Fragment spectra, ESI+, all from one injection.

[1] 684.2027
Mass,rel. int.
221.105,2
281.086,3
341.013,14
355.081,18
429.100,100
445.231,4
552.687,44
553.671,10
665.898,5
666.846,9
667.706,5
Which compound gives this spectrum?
Reads as siloxane background ion. A better scan would help confirm this. Estimated probability 0.93. Retention 5331 s.

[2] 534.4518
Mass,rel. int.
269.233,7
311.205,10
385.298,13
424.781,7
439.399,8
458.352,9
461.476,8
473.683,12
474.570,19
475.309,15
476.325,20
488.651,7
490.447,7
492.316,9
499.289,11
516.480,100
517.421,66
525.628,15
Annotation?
Ion formula probably C33H60NO4+. Retention 5334 s.

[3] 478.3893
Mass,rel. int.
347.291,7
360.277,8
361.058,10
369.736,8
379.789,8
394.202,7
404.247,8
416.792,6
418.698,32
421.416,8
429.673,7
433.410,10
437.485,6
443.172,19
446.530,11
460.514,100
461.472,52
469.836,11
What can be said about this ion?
Ion formula probably C29H52NO4+. Some main peaks are unassigned, so the spectrum may be mixed. Retention 5336 s.

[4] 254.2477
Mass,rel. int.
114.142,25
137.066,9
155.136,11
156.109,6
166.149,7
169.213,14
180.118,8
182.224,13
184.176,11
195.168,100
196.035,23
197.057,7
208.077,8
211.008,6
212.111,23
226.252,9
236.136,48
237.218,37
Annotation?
Ion formula probably C16H32NO+. Some main peaks are unassigned, so the spectrum may be mixed. Retention 5339 s.

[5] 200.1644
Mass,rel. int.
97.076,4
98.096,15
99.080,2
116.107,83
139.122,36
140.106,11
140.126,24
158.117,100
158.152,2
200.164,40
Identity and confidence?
Likely formula C11H21NO2 ([M+H]+, ion C11H22NO2+). Estimated probability 0.74. Retention 5344 s.
Peak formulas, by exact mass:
- m/z 200.164 C11H22NO2+ (precursor)
- m/z 158.117 C8H16NO2+
- m/z 140.106 C8H14NO+
- m/z 116.107 C6H14NO+
- m/z 98.096 C6H12N+

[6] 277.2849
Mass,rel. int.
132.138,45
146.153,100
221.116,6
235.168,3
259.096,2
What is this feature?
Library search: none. No formula scored well. Low-mass fragments fit 146.153 C8H20NO+, 132.138 C7H18NO+. Retention 5357 s.

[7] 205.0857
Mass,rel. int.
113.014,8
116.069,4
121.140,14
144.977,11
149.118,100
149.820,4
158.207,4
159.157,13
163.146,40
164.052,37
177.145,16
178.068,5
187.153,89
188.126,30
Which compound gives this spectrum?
Ion formula probably C12H13O3+. A better scan would help confirm this. Some main peaks are unassigned, so the spectrum may be mixed. Retention 5361 s.

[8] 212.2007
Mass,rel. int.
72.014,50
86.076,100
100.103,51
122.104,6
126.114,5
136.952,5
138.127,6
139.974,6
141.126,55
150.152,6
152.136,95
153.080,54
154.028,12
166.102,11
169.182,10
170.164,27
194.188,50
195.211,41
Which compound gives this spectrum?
Ion formula probably C13H26NO+. Some main peaks are unassigned, so the spectrum may be mixed. Retention 5371 s.

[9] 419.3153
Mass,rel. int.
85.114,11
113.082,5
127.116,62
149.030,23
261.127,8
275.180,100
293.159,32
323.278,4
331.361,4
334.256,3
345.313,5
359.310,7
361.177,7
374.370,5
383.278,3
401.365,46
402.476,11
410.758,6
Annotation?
Ion formula probably C26H43O4+. A better scan would help confirm this. Some main peaks are unassigned, so the spectrum may be mixed. Retention 5373 s.

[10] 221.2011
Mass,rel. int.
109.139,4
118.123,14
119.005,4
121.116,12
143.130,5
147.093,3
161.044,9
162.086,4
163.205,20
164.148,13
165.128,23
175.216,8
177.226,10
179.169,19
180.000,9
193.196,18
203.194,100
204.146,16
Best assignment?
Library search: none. No formula scored well. Retention 5374 s.

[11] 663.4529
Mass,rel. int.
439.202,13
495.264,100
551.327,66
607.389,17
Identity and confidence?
[M+H]+ of C42H63O4P; probably Tris(2,4-di-tert-butylphenyl)phosphate, CC(C)(C)c1ccc(OP(=O)(Oc2ccc(C(C)(C)C)cc2C(C)(C)C)Oc2ccc(C(C)(C)C)cc2C(C)(C)C)c(C(C)(C)C)c1 or a near isomer. Likely class: Organic phosphoric acids and derivatives. Estimated probability 0.75. Retention 5379 s.
Peak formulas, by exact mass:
- m/z 607.389 C38H56O4P+
- m/z 551.327 C34H48O4P+
- m/z 495.264 C30H40O4P+
- m/z 439.202 C26H32O4P+
Structure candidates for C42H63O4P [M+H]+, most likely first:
- Tris(2,4-di-tert-butylphenyl)phosphate, CC(C)(C)c1ccc(OP(=O)(Oc2ccc(C(C)(C)C)cc2C(C)(C)C)Oc2ccc(C(C)(C)C)cc2C(C)(C)C)c(C(C)(C)C)c1 (0.49)
- tris(3,5-ditert-butylphenyl) phosphate, CC(C)(C)c1cc(OP(=O)(Oc2cc(C(C)(C)C)cc(C(C)(C)C)c2)Oc2cc(C(C)(C)C)cc(C(C)(C)C)c2)cc(C(C)(C)C)c1 (0.04)
- not listed (0.47)

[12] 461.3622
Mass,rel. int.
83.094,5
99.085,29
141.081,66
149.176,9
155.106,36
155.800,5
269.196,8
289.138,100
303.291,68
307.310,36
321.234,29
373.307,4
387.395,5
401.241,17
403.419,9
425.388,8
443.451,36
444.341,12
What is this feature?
Ion formula probably C29H49O4+. A better scan would help confirm this. Some main peaks are unassigned, so the spectrum may be mixed. Retention 5381 s.

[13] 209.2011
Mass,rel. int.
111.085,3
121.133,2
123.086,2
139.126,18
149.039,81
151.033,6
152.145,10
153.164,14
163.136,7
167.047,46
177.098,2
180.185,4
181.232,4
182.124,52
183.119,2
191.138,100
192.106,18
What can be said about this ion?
Ion formula C13H25N2+; adduct and structure open. A better scan would help confirm this. Some main peaks are unassigned, so the spectrum may be mixed. Retention 5385 s.

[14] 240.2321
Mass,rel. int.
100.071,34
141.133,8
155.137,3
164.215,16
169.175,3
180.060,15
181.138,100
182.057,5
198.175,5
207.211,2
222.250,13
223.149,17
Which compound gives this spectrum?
Ion formula probably C15H30NO+. A better scan would help confirm this. Some main peaks are unassigned, so the spectrum may be mixed. Retention 5386 s.

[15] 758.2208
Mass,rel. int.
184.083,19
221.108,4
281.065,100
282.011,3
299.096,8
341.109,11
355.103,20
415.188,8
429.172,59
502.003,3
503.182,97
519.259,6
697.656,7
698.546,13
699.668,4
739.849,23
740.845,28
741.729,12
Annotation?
Reads as siloxane background ion. A better scan would help confirm this. Estimated probability 0.93. Retention 5391 s.

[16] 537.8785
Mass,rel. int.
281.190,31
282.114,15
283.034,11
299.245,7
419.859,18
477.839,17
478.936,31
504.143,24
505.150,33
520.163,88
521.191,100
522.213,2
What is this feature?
Reads as inorganic or metal-containing ion. A better scan would help confirm this. Estimated probability 0.78. Retention 5394 s.

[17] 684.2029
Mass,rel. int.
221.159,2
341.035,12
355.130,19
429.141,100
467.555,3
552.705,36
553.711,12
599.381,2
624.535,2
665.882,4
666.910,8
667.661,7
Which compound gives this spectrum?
Reads as siloxane background ion. A better scan would help confirm this. Estimated probability 0.93. Retention 5398 s.

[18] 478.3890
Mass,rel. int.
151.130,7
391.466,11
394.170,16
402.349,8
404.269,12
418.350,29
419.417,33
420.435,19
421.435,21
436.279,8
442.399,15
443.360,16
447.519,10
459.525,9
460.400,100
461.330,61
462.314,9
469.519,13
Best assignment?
Ion formula probably C29H52NO4+. A better scan would help confirm this. Some main peaks are unassigned, so the spectrum may be mixed. Retention 5403 s.

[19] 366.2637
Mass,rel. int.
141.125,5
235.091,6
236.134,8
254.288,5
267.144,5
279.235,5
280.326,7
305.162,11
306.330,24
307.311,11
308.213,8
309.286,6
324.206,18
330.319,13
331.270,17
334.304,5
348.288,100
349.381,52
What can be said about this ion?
Ion formula probably C21H36NO4+. Some main peaks are unassigned, so the spectrum may be mixed. Retention 5406 s.

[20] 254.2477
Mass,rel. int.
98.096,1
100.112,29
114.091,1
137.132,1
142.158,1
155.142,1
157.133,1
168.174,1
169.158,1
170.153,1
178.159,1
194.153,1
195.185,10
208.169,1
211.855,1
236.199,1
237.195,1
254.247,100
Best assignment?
Likely formula C16H31NO ([M+H]+, ion C16H32NO+). Estimated probability 0.75. Retention 5406 s.
Peak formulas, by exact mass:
- m/z 254.247 C16H32NO+ (precursor)
- m/z 155.142 C10H19O+
- m/z 100.112 C6H14N+

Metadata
Organism: Homo sapiens
Acquired on: LTQ Orbitrap Velos
Study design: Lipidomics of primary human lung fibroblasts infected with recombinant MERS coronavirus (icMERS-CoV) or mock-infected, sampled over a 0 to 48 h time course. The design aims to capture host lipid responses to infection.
Sample: treatment: mock infection (control); time: 12 h; material: primary lung fibroblasts; method: lipidomics LC-MS/MS, HSST3 column, positive mode
Data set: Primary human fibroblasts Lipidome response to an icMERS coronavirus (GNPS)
